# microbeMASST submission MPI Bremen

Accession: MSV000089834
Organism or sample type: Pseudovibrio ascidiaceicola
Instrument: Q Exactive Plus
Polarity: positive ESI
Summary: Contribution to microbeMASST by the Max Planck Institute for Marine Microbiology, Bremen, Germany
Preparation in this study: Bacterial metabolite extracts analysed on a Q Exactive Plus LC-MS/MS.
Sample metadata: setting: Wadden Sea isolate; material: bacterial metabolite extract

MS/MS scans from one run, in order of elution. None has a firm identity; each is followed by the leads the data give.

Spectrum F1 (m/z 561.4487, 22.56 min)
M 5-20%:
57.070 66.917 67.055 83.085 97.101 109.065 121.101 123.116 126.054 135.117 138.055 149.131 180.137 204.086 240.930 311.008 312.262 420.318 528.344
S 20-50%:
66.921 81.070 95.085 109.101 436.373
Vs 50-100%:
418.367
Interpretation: Ion formula probably C35H61O5+.

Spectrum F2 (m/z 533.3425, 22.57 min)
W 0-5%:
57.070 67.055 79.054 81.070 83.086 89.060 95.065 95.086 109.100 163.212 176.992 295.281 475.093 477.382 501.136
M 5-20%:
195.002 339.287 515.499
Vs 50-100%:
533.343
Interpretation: The ion is C26H54KO8+. Another ion of the same compound would help confirm this.

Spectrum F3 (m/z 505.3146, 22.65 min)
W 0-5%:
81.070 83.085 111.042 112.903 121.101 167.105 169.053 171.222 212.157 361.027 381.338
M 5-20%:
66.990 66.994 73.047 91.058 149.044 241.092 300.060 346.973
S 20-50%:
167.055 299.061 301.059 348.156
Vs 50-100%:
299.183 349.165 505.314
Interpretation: Small ions: 121.101 C9H13+, 81.070 C6H9+.
